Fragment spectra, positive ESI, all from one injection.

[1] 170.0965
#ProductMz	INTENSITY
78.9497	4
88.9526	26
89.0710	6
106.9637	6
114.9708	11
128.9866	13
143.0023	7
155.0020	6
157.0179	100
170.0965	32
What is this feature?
Best ion formula, uncertain: C12H12N+. Some main peaks are unassigned, so the spectrum may be mixed. It comes off at 5.0 min.

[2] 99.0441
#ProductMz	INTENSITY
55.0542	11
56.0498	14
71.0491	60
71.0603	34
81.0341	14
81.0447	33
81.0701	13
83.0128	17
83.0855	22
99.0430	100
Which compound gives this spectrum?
C5H7O2+; most likely C5H6O2 as [M+H]+. No structure assigned. It comes off at 5.0 min.

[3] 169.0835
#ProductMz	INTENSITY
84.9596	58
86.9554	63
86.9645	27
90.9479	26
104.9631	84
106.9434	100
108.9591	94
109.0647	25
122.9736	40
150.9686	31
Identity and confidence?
Likely inorganic or metal-containing ion. Estimated probability 0.80. It comes off at 5.1 min.

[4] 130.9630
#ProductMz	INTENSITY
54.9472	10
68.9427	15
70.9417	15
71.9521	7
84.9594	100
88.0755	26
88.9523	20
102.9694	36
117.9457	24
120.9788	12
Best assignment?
Likely inorganic or metal-containing ion. Estimated probability 0.80. It comes off at 5.1 min.

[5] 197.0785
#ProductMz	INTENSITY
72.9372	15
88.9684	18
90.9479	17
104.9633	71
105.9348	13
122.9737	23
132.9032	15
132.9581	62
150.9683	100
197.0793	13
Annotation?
Likely inorganic or metal-containing ion. Estimated probability 0.80. It comes off at 5.1 min.

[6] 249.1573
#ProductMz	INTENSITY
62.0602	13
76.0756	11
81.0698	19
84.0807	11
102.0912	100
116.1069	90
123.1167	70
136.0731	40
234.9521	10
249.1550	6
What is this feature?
No confident formula. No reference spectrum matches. It comes off at 5.1 min.

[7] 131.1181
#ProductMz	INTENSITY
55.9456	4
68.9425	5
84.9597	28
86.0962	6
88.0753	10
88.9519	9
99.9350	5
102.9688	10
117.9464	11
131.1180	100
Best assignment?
Likely inorganic or metal-containing ion. Estimated probability 0.80. It comes off at 5.1 min.

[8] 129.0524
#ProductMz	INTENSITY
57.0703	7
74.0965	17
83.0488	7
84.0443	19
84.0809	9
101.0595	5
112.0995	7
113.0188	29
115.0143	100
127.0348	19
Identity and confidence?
Reads as magnesium adduct ion (MgC6H10Na+). Estimated probability 0.62. It comes off at 5.1 min.

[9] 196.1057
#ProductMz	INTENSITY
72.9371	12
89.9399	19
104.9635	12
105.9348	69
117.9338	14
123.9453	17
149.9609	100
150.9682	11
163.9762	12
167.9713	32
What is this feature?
Likely inorganic or metal-containing ion. Estimated probability 0.80. It comes off at 5.1 min.

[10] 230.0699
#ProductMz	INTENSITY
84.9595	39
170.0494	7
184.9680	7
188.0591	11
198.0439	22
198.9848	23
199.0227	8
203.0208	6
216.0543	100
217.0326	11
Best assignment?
Precursor loses CH4O to 198.0439, C2H2O to 188.0591. No confident formula. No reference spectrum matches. It comes off at 5.1 min.

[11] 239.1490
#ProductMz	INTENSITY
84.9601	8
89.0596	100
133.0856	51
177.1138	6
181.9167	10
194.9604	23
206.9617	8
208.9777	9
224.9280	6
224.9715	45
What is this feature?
[M+H]+ of C10H22O6; best candidate, uncertain: pentaethylene glycol, OCCOCCOCCOCCOCCO. Estimated probability 0.52. It comes off at 5.1 min.
Assigned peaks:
  89.0596: C4H9O2+
  133.0856: C6H13O3+
Structure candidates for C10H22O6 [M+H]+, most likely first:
  pentaethylene glycol, OCCOCCOCCOCCOCCO 0.52
  none of these 0.48

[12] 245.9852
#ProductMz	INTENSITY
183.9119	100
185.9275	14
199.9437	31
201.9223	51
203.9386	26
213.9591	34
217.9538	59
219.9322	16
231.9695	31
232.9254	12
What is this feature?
Likely inorganic or metal-containing ion. Estimated probability 0.80. It comes off at 5.1 min.

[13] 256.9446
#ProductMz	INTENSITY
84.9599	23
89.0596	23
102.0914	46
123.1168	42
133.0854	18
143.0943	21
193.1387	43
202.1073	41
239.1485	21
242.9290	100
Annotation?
Likely inorganic or metal-containing ion. A better scan would help confirm this. Estimated probability 0.78. It comes off at 5.1 min.

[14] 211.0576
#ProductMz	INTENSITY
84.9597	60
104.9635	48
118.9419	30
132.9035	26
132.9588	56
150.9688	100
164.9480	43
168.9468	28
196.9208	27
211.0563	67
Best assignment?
Likely inorganic or metal-containing ion. Estimated probability 0.80. It comes off at 5.1 min.

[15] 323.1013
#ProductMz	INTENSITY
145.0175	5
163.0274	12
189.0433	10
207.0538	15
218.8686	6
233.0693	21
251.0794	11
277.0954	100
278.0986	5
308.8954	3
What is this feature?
Likely metal adduct ion. Estimated probability 0.51. It comes off at 5.2 min.

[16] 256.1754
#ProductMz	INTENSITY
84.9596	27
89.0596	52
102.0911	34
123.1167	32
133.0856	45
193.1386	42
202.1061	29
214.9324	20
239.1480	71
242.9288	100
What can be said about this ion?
Ion formula C10H26NO6+; adduct and structure open. Another ion of the same compound would help confirm this. Some main peaks are unassigned, so the spectrum may be mixed. It comes off at 5.2 min.

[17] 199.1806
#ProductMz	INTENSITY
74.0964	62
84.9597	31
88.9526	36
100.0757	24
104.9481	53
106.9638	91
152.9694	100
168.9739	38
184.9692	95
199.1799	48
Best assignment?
Likely inorganic or metal-containing ion. Estimated probability 0.80. It comes off at 5.2 min.

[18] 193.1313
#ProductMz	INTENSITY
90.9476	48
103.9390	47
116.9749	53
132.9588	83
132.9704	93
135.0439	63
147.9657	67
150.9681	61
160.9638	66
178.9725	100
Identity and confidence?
Likely inorganic or metal-containing ion. Estimated probability 0.80. It comes off at 5.2 min.

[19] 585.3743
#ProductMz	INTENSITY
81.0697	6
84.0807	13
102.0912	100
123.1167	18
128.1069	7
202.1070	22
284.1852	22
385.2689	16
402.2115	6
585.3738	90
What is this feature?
Best ion formula, uncertain: C30H53N2O9+. Estimated probability 0.69. It comes off at 5.2 min.
Assigned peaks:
  81.0697: C6H9+
  84.0807: C5H10N+
  102.0912: C5H12NO+
  123.1167: C9H15+
  128.1069: C7H14NO+
  202.1070: C9H16NO4+
  284.1852: C15H26NO4+
  385.2689: C20H37N2O5+
  402.2115: C19H32NO8+
  585.3738: C30H53N2O9+ precursor
Structure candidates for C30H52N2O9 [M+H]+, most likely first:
  CC1(C)CC(OC(=O)CCC(=O)OC2CC(C)(C)N(CCOC(=O)CCC(=O)O)C(C)(C)C2)CC(C)(C)N1CCO (in silico) 0.10
  none of these 0.90

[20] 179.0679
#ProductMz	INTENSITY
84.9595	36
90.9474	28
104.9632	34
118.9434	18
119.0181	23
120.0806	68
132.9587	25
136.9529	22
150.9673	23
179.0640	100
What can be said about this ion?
No confident formula. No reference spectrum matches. It comes off at 5.2 min.

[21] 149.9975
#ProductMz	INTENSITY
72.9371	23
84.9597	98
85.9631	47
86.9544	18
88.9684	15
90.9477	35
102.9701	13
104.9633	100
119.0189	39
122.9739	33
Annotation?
Likely inorganic or metal-containing ion. Estimated probability 0.80. It comes off at 5.2 min.

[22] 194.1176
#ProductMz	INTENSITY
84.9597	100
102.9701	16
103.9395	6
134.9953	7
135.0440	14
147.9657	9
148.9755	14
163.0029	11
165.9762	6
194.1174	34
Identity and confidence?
Best ion formula, uncertain: C11H16NO2+. The call may need more than this one scan. Some main peaks are unassigned, so the spectrum may be mixed. It comes off at 5.2 min.

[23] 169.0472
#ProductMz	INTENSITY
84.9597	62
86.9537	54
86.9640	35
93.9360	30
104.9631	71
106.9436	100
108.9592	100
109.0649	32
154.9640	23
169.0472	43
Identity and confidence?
Best ion formula, uncertain: C6H10NaO4+. Another ion of the same compound would help confirm this. Some main peaks are unassigned, so the spectrum may be mixed. It comes off at 5.2 min.

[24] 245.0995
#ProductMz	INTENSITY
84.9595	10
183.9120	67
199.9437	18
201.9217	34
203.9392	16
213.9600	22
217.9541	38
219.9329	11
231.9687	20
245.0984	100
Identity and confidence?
Likely inorganic or metal-containing ion. Estimated probability 0.80. It comes off at 5.2 min.

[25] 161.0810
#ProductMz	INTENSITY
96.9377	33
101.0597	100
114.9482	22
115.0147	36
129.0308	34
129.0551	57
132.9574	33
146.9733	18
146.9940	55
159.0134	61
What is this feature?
C7H13O4+; most likely C7H12O4 as [M+H]+. No structure assigned. Some main peaks are unassigned, so the spectrum may be mixed. It comes off at 5.2 min.

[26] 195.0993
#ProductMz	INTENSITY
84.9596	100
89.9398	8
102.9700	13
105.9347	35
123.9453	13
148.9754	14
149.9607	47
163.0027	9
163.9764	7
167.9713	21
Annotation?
Likely inorganic or metal-containing ion. Estimated probability 0.80. It comes off at 5.2 min.

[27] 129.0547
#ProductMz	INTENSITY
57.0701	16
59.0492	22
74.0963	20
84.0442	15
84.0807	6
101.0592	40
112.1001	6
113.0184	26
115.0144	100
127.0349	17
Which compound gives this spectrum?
Best ion formula, uncertain: C6H9O3+. Some main peaks are unassigned, so the spectrum may be mixed. It comes off at 5.3 min.

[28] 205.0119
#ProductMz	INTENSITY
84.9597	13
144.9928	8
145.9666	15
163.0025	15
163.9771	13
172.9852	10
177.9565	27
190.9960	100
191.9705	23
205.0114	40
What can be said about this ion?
Likely inorganic or metal-containing ion. Estimated probability 0.80. It comes off at 5.3 min.

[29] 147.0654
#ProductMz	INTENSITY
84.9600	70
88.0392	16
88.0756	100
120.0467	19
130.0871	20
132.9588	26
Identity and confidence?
No confident formula. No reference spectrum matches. It comes off at 5.3 min.

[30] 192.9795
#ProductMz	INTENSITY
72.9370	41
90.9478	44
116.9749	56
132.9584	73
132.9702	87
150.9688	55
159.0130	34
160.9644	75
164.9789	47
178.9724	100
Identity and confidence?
Likely inorganic or metal-containing ion. Estimated probability 0.80. It comes off at 5.3 min.

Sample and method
Sample origin: Mus musculus
Instrument: Q Exactive HF
Study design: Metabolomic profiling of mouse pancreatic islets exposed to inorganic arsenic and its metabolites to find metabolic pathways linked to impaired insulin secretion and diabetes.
Sample: material: pancreatic islets
Study: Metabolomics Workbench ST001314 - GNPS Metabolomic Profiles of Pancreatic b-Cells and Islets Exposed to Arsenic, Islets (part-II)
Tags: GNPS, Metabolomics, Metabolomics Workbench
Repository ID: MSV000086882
